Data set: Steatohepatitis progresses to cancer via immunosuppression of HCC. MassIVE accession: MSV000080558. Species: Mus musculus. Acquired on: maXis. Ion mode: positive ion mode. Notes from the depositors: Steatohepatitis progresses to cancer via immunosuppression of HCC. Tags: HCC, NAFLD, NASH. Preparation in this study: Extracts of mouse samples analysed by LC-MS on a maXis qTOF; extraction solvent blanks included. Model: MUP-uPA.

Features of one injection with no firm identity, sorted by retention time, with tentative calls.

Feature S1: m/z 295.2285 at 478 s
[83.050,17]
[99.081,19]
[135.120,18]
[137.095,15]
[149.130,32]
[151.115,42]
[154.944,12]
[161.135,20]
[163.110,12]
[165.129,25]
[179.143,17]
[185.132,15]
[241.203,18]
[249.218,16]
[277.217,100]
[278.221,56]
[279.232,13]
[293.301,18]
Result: Fragment formulas: 277.217 C18H29O2+, 165.129 C11H17O+. Composition C18H31O3+; not identified further. Some main peaks are unassigned, so the spectrum may be mixed.

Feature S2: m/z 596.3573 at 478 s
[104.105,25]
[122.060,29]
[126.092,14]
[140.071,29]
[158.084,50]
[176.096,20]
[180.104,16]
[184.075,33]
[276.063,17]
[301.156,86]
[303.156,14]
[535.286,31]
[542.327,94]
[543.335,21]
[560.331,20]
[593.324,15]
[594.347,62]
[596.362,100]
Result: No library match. No formula scored well. Neutral losses: 3 H2O to 542.327.

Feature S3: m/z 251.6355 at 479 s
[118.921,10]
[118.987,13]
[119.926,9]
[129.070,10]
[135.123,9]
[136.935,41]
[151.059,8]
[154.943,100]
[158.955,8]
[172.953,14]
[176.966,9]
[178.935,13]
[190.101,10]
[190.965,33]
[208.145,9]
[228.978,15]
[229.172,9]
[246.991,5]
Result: Likely inorganic or metal-containing ion. This scan alone may not settle the call.

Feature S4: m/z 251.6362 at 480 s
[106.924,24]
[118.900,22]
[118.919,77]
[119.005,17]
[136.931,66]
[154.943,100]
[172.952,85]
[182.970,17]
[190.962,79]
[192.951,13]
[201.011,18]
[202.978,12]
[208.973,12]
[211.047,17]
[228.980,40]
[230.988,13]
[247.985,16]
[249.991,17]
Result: Likely inorganic or metal-containing ion.

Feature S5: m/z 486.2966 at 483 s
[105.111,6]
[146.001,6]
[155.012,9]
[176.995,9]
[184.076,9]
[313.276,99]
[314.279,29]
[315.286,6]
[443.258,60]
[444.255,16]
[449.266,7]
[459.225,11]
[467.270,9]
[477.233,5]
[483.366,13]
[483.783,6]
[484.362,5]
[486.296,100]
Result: A weak lead: LPE O-18:2, C23H46NO6P, [M+Na]+. This scan alone may not settle the call.

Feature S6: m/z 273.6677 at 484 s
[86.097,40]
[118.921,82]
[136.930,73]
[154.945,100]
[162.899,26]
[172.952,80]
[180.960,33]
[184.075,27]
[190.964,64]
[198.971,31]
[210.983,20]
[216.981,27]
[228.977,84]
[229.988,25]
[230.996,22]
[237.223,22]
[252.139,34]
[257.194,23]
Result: Likely inorganic or metal-containing ion.

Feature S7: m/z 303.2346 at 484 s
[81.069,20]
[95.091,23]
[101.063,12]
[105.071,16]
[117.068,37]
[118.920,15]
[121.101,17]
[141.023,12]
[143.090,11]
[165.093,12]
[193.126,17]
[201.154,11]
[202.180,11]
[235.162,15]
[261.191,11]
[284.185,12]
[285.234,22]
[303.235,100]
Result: Tentative composition C20H31O2+. This scan alone may not settle the call. Some main peaks are unassigned, so the spectrum may be mixed.

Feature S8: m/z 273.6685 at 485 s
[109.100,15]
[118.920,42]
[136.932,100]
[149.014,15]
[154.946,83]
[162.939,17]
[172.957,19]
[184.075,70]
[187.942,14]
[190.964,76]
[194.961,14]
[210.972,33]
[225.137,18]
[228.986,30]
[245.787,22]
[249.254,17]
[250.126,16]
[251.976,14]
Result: Likely inorganic or metal-containing ion. This scan alone may not settle the call.

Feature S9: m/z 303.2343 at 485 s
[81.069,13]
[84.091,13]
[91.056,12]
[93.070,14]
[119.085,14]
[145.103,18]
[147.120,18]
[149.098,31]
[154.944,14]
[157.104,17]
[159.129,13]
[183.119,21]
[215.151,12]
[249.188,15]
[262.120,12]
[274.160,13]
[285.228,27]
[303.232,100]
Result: Assigned ions: 249.188 C16H25O2+, 149.098 C10H13O+, 145.103 C11H13+, 119.085 C9H11+, 93.070 C7H9+, 81.069 C6H9+. Tentative composition C20H31O2+.

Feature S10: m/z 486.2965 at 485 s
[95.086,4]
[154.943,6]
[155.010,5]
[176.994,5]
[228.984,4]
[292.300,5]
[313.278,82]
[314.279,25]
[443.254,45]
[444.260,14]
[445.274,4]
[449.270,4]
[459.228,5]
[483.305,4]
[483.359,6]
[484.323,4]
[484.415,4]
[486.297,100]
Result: A weak lead: LPE O-18:2, C23H46NO6P, [M+Na]+. This scan alone may not settle the call.

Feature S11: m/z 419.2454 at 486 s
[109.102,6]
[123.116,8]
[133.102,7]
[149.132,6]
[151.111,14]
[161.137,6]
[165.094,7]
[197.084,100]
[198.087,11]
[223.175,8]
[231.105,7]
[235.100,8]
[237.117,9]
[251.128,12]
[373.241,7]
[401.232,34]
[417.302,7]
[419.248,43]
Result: Tentative composition C24H35O6+. This scan alone may not settle the call.

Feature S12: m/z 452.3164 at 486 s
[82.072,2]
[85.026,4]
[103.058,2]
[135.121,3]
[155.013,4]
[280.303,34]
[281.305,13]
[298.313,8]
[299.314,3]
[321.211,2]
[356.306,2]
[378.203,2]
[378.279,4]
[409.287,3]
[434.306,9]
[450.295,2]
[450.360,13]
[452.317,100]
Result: Tentative composition C22H47NO6P+. This scan alone may not settle the call.

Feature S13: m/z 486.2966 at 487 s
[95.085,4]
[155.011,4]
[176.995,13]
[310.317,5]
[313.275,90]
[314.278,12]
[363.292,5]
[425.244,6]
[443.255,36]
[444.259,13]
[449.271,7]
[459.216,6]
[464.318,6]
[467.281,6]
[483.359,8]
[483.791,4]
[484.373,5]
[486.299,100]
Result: Peaks explained: 443.255 C21H41NaO6P+, 425.244 C21H39NaO5P+, 313.275 C19H37O3+. Likely the lipid LPE O-18:2 (C23H46NO6P, [M+Na]+).

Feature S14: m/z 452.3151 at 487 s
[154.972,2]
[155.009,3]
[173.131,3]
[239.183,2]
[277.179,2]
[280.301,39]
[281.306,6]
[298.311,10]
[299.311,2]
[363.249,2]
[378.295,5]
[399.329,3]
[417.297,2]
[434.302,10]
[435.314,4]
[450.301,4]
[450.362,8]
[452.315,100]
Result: Tentative composition C22H47NO6P+.

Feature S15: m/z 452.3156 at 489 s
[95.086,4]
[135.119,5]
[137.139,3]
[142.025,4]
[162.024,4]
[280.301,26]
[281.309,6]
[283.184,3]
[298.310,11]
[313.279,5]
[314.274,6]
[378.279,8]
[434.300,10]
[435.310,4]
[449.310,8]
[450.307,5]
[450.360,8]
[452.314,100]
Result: Fragment formulas: 298.310 C19H40NO+, 280.301 C19H38N+. Tentative composition C22H47NO6P+.

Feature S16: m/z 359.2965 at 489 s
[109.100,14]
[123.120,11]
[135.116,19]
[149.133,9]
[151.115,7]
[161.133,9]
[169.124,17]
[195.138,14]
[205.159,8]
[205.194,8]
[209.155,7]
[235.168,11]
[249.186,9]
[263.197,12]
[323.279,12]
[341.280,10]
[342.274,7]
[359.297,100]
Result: Main product ions: 249.186 C16H25O2+, 195.138 C12H19O2+, 169.124 C10H17O2+, 161.133 C12H17+, 149.133 C11H17+, 135.116 C10H15+. Composition C24H39O2+; not identified further.

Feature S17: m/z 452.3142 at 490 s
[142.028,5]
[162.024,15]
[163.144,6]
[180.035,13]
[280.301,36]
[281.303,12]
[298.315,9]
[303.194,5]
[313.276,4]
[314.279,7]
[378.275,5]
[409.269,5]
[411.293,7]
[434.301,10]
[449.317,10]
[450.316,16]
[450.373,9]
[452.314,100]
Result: Tentative composition C22H47NO6P+. This scan alone may not settle the call.

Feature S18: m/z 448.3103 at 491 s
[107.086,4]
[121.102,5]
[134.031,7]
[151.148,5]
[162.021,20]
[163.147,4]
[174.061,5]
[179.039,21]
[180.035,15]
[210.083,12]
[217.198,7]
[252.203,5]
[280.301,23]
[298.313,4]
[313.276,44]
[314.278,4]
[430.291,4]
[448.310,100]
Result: Ion C23H46NO5S+, likely [M+H]+ of C23H45NO5S; structure open. This scan alone may not settle the call.

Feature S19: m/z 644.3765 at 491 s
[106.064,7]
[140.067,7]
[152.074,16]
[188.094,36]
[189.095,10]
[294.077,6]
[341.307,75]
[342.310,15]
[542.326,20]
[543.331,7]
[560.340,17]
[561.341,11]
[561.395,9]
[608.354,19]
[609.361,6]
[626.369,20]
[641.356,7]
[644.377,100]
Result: Assigned ions: 626.369 C29H57NO11P+, 608.354 C29H55NO10P+, 561.341 C25H54O11P+, 542.326 C28H49NO7P+, 341.307 C21H41O3+, 188.094 C8H14NO4+. Ion C29H59NO12P+, likely [M+H]+ of C29H58NO12P; structure open. Class: Glycerophospholipids.
Chance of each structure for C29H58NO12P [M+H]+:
  CCCCCCCCCCCCCCCCCC(=O)OCC(O)COP(=O)(O)OCCNCC1(O)OCC(O)C(O)C1O 0.32
  CCCCCCCCCCCCCCCCCC(=O)OC(CO)COP(=O)(O)OCCNCC1(O)OCC(O)C(O)C1O 0.17
  not listed 0.51

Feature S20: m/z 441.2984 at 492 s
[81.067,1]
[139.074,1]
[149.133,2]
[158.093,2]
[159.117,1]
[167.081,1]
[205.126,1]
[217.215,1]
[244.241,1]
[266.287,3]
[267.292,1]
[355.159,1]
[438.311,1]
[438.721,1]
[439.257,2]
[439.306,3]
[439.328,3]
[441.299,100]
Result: Tentative composition C26H42NaO4+. Another ion of the same compound would help confirm this.

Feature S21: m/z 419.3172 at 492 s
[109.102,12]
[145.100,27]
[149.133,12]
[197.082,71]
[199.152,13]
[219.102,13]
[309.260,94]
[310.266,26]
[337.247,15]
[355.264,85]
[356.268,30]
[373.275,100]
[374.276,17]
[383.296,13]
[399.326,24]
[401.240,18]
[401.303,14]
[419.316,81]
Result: Composition C26H43O4+; not identified further. This scan alone may not settle the call.

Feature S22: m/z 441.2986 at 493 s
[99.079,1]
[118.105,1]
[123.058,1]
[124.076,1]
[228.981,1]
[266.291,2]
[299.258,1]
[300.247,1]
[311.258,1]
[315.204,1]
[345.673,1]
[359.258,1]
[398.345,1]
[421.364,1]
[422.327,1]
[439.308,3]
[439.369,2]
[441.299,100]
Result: Tentative composition C26H42NaO4+. Another ion of the same compound would help confirm this.

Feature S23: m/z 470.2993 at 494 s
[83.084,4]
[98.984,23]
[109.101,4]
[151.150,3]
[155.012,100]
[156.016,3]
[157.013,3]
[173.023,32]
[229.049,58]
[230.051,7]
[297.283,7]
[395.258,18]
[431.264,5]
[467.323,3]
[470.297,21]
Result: A weak lead: LPG O-16:1, C22H45O8P, [M+H]+. The selected precursor is its M+1 isotope peak.

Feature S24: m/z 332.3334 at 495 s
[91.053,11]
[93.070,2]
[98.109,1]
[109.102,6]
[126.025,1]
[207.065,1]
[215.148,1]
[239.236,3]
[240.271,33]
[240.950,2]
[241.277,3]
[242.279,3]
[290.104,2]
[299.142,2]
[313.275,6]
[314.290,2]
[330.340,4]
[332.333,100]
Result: Main product ions: 240.271 C16H34N+, 109.102 C8H13+, 93.070 C7H9+, 91.053 C7H7+. Tentatively Benzyl-dimethyl-tetradecylammonium, CCCCCCCCCCCCCC[N+](C)(C)Cc1ccccc1 or a related isomer (C23H42N, [M]+). Class: Benzene and substituted derivatives.
Chance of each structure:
  Benzyl-dimethyl-tetradecylammonium, CCCCCCCCCCCCCC[N+](C)(C)Cc1ccccc1 as [M]+ 0.58
  Piptamine(antibiotic), CCCCCCCCCCCCCCCN(C)Cc1ccccc1 as [M+H]+ 0.04
  N-benzylhexadecan-1-amine, CCCCCCCCCCCCCCCCNCc1ccccc1 as [M+H]+ 0.03
  not listed 0.35

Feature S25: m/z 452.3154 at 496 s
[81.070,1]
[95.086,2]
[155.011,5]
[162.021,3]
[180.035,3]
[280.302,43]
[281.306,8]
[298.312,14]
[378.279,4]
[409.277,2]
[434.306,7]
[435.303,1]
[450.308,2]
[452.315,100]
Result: Main product ions: 298.312 C19H40NO+, 280.302 C19H38N+. A weak lead: LPE O-17:1, C22H46NO6P, [M+H]+.
